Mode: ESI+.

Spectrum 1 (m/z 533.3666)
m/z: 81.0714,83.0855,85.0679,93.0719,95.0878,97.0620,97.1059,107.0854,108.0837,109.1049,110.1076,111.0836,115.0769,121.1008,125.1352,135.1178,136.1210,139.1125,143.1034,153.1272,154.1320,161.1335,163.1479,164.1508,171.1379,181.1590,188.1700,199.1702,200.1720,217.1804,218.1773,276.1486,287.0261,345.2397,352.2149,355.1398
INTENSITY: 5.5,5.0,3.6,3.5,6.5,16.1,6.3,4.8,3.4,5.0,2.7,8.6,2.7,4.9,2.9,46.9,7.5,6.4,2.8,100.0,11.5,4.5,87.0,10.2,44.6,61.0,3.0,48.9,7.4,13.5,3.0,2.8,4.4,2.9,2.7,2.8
assignment: C6H9+,C6H11+,-,-,-,-,-,C8H11+,-,-,-,-,-,C9H13+,-,C10H15+,-,C9H15O+,-,C10H17O+,-,C12H17+,C12H19+,-,C10H19O2+,C12H21O+,-,C12H23O2+,-,C12H25O3+,-,-,-,-,-,-
[M+H]+ of C28H52O9; a weak lead is CCCCCCCCCC(CC(=O)OC(CCCCCCC)CC(=O)O)OC1OC(C)C(O)C(O)C1O or something close to it. Class: Fatty Acyls. Retention time: 350 s.
Candidates for C28H52O9 [M+H]+, with the chance of each: CCCCCCCCCC(CC(=O)OC(CCCCCCC)CC(=O)O)OC1OC(C)C(O)C(O)C1O, p=26%; CCCCCCCCCC(CC(=O)O)OC(=O)CC(CCCCCCC)OC1OC(C)C(O)C(O)C1O, p=18%; other, p=56%

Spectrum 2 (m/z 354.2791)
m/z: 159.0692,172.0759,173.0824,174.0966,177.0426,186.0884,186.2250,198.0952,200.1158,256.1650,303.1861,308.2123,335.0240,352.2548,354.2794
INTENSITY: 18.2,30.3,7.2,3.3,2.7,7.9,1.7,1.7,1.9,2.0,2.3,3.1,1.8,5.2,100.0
assignment: -,C11H10NO+,-,-,-,-,-,-,-,-,-,-,-,-,C24H36NO+ (precursor)
Ion formula probably C24H36NO+. This scan alone may not settle the call. Retention time: 353 s.

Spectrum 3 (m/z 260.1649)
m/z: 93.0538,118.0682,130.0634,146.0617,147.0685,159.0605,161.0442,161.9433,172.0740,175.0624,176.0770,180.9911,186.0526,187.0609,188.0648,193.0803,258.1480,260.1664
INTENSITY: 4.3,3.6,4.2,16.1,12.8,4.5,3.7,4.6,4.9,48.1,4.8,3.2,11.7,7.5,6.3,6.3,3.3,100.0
assignment: -,-,-,C9H8NO+,-,-,-,-,-,-,-,-,-,-,-,-,-,C16H22NO2+ (precursor)
Likely formula C16H21NO2 ([M+H]+, ion C16H22NO2+). Retention time: 353 s.
Candidates for C16H21NO2 [M+H]+, with the chance of each: 2-heptyl-3-hydroxy-4(1H)-Quinolone, CCCCCCCc1nc2ccccc2c(O)c1O, p=37%; other, p=63%

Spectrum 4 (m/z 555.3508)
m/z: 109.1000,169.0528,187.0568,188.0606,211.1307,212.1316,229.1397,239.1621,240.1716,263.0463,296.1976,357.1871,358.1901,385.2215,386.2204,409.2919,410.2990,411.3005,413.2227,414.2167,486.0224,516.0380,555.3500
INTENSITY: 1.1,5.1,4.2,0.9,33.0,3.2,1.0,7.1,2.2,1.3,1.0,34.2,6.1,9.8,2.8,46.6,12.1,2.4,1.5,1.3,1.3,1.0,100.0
assignment: -,-,-,-,C10H20NaO3+,-,-,-,-,-,-,C16H30NaO7+,-,-,-,C22H42NaO5+,-,-,-,-,-,-,C28H52NaO9+ (precursor)
[M+Na]+ of C28H52O9; a weak lead is CCCCCCCCCC(CC(=O)O)OC(=O)CC(CCCCCCC)OC1OC(C)C(O)C(O)C1O or something close to it. Class: Fatty Acyls. Retention time: 349 s.
Candidates for C28H52O9 [M+Na]+, with the chance of each: CCCCCCCCCC(CC(=O)O)OC(=O)CC(CCCCCCC)OC1OC(C)C(O)C(O)C1O, p=40%; CCCCCCCCCC(CC(=O)OC(CCCCCCC)CC(=O)O)OC1OC(C)C(O)C(O)C1O, p=15%; other, p=45%

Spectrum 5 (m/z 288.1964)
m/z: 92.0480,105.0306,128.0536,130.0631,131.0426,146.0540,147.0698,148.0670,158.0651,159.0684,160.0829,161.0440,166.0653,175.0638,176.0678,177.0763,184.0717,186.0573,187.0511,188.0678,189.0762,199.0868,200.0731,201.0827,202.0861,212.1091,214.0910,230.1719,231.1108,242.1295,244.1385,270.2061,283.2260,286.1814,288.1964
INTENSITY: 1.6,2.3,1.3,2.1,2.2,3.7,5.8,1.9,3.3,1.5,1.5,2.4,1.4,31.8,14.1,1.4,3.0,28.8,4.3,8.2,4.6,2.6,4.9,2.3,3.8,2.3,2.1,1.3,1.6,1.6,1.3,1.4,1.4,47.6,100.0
The ion is C18H26NO2+. Retention time: 351 s.

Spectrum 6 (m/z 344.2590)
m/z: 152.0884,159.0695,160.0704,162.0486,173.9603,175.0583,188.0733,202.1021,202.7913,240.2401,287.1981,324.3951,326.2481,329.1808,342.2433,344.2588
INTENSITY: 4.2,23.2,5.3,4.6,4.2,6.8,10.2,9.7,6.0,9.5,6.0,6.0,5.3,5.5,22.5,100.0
Ion formula probably C22H34NO2+. Retention time: 352 s.

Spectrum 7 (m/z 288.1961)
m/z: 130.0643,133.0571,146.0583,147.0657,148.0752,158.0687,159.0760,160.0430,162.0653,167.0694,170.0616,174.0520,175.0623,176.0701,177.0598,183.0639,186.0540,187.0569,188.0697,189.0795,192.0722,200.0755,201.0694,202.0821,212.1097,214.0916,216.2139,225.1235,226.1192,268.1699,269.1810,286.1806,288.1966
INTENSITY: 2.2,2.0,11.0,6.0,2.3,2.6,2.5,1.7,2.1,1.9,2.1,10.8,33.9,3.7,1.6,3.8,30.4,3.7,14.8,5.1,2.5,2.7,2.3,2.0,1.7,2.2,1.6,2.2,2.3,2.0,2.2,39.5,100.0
The ion is C18H26NO2+. Retention time: 349 s.

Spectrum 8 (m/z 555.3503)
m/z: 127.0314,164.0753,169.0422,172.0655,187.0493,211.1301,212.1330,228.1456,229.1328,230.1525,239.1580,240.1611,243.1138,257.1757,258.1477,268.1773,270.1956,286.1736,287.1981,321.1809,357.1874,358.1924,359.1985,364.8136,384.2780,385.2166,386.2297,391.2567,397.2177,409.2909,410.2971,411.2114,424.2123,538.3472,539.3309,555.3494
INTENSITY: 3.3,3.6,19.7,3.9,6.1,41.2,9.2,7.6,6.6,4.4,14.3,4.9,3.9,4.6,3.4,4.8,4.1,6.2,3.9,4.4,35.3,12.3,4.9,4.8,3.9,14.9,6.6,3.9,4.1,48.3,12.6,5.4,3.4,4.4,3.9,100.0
assignment: -,-,-,-,-,C10H20NaO3+,-,-,-,-,-,-,-,-,-,-,-,-,-,-,C16H30NaO7+,-,-,-,-,C18H34NaO7+,-,-,C19H34NaO7+,C22H42NaO5+,-,-,-,-,-,C28H52NaO9+ (precursor)
[M+Na]+ of C28H52O9; a weak lead is CCCCCCCCCC(CC(=O)O)OC(=O)CC(CCCCCCC)OC1OC(C)C(O)C(O)C1O or something close to it. Class: Fatty Acyls. Retention time: 351 s.
Candidates for C28H52O9 [M+Na]+, with the chance of each: CCCCCCCCCC(CC(=O)O)OC(=O)CC(CCCCCCC)OC1OC(C)C(O)C(O)C1O, p=40%; CCCCCCCCCC(CC(=O)OC(CCCCCCC)CC(=O)O)OC1OC(C)C(O)C(O)C1O, p=15%; other, p=45%

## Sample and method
Source: Pseudomonas aeruginosa
Instrument: microTOF LC
Study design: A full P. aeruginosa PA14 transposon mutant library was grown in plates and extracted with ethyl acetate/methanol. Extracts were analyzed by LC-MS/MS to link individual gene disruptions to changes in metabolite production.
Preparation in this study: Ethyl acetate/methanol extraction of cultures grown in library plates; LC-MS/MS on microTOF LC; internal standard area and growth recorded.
Extract: ethyl acetate/methanol
Strain: PA14
Genotype: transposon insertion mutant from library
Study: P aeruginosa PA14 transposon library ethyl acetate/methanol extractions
Keywords: proteomics
Repository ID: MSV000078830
